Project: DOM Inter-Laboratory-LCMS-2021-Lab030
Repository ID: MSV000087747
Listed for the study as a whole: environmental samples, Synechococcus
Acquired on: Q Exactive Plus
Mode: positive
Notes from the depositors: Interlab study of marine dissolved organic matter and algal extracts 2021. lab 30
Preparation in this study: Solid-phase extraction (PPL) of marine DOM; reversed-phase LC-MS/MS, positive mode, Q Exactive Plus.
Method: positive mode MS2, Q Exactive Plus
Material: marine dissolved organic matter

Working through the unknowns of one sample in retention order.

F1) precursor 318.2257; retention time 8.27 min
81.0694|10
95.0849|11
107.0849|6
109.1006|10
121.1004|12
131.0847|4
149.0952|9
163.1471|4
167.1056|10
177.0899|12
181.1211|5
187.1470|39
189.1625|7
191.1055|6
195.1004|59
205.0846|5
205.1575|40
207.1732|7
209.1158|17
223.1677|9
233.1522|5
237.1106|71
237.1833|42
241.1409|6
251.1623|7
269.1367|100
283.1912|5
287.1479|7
Likely formula C16H28O5 ([M+NH4]+, ion C16H32NO5+). Much of the strong signal is not assigned to this ion.

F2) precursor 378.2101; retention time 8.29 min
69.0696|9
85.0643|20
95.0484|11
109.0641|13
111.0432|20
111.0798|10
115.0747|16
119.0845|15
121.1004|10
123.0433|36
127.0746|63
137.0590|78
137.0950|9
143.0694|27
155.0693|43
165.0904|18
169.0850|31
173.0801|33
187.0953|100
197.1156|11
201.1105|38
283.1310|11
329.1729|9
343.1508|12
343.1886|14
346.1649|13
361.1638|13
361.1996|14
Likely formula C17H28O8 ([M+NH4]+, ion C17H32NO8+). A better scan would help confirm this.
Peaks:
  69.0696 C5H9+
  85.0643 C5H9O+
  95.0484 C6H7O+
  109.0641 C7H9O+
  111.0432 C6H7O2+
  111.0798 C7H11O+
  115.0747 C6H11O2+
  119.0845 C9H11+
  121.1004 C9H13+
  123.0433 C7H7O2+
  127.0746 C7H11O2+
  137.0590 C8H9O2+
  137.0950 C9H13O+
  143.0694 C7H11O3+
  155.0693 C8H11O3+
  165.0904 C10H13O2+
  169.0850 C9H13O3+
  173.0801 C8H13O4+
  187.0953 C9H15O4+ (C8H17NO4 lost)
  197.1156 C11H17O3+ (C6H15NO5 lost)
  201.1105 C10H17O4+ (C7H15NO4 lost)

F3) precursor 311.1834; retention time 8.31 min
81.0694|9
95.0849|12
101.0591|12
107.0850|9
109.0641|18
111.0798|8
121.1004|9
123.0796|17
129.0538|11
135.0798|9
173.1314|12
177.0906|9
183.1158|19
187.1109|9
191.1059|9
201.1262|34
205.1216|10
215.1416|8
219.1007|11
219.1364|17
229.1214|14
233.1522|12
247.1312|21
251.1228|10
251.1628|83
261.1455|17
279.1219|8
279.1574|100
Likely formula C17H26O5 ([M+H]+, ion C17H27O5+).
Peaks:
  81.0694 C6H9+
  95.0849 C7H11+
  101.0591 C5H9O2+
  107.0850 C8H11+
  109.0641 C7H9O+
  111.0798 C7H11O+
  121.1004 C9H13+ (C8H14O5 lost)
  123.0796 C8H11O+ (C9H16O4 lost)
  129.0538 C6H9O3+ (C11H18O2 lost)
  135.0798 C9H11O+ (C8H16O4 lost)
  173.1314 C13H17+ (C4H10O5 lost)
  177.0906 C11H13O2+ (C6H14O3 lost)
  183.1158 C14H15+ (C3H12O5 lost)
  191.1059 C12H15O2+ (C5H12O3 lost)
  201.1262 C14H17O+ (C3H10O4 lost)
  205.1216 C13H17O2+ (C4H10O3 lost)
  215.1416 C15H19O+ (C2H8O4 lost)
  219.1364 C14H19O2+ (C3H8O3 lost)
  229.1214 C15H17O2+ (C2H10O3 lost)
  233.1522 C15H21O2+ (C2H6O3 lost)
  247.1312 C15H19O3+ (C2H8O2 lost)
  251.1628 C15H23O3+ (C2H4O2 lost)
  279.1574 C16H23O4+ (CH4O lost)
